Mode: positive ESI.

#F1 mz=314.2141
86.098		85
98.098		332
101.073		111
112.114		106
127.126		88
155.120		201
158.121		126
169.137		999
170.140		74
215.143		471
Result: By mass alone: 86.098 C5H12N+. RT 3.2 min.

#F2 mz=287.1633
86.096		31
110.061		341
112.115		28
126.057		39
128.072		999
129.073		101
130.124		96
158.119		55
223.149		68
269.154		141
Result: Losses from the precursor: H2O to 269.154. By mass alone: 130.124 C7H16NO+. RT 3.1 min.

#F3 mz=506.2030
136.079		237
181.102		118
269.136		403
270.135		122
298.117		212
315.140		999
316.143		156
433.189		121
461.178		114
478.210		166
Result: Losses from the precursor: CO to 478.210, CH3NO to 461.178. RT 3.3 min.

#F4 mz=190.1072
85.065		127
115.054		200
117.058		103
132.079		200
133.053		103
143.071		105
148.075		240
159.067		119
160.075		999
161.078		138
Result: Composition C8H16NO4+; not identified further. A better scan would help confirm this. Much of the strong signal is not assigned to this ion. RT 0.5 min.

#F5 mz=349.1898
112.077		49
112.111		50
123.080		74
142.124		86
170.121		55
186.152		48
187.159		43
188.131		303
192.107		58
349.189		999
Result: By mass alone: 142.124 C8H16NO+, 112.111 C7H14N+. RT 3.2 min.

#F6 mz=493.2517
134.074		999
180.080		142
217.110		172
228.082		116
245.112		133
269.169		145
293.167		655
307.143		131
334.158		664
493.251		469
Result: Formula candidates: C25H37N2O8+ (97% of fragment height). RT 3.3 min.

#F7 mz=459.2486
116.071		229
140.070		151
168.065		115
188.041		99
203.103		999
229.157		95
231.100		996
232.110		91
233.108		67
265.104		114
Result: C20H35N4O8+; most likely C20H34N4O8 as [M+H]+. No structure assigned. A better scan would help confirm this. RT 3.0 min.
Structure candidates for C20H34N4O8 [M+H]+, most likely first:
CCC(C)C(NC(=O)C(CCC(=O)O)NC(=O)C(N)C(C)O)C(=O)N1CCCC1C(=O)O (in silico), p=0.05
CC(C)CC(NC(=O)C(CCC(=O)O)NC(=O)C(N)C(C)O)C(=O)N1CCCC1C(=O)O (in silico), p=0.05
not listed, p=0.90

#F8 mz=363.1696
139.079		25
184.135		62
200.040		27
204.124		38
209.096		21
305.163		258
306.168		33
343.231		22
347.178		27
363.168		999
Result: Tentative composition C22H23N2O3+. RT 3.1 min.

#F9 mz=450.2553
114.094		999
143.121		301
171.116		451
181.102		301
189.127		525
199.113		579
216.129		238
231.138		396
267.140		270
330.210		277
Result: Tentative composition C21H37N3NaO6+. Another ion of the same compound would help confirm this. RT 3.3 min.

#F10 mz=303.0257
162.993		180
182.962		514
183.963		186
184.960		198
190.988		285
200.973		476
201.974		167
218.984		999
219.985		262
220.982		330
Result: Reads as inorganic or metal-containing ion. RT 0.3 min.

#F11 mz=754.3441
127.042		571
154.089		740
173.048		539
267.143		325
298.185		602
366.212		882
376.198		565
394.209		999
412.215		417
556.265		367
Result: Unassigned. RT 3.4 min.

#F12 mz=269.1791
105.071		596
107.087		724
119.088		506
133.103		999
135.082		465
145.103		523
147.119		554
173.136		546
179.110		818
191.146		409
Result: By mass alone: 107.087 C8H11+. RT 3.1 min.

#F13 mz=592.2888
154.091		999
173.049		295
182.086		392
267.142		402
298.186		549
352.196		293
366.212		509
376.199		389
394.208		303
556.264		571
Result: Losses from the precursor: 2 H2O to 556.264. RT 3.4 min.

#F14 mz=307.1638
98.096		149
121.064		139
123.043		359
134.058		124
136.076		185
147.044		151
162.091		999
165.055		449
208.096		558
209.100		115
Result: By mass alone: 98.096 C6H12N+. RT 1.5 min.

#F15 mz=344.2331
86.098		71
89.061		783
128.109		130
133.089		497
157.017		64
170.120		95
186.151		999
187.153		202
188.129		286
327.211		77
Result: By mass alone: 89.061 C4H9O2+, 86.098 C5H12N+. Possible markers: 89.061 (polyethylene glycol unit). RT 3.1 min.

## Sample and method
Organism or sample type: Homo sapiens
Instrument: maXis
Study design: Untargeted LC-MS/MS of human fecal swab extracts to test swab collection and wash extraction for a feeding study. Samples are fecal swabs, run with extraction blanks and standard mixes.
Run details: extract: 90% ethanol, resuspended in 50% methanol; method: C18 RP-UHPLC, positive ESI, Bruker maXis Impact HD; material: feces (swab extract)
Data set: feeding study
MassIVE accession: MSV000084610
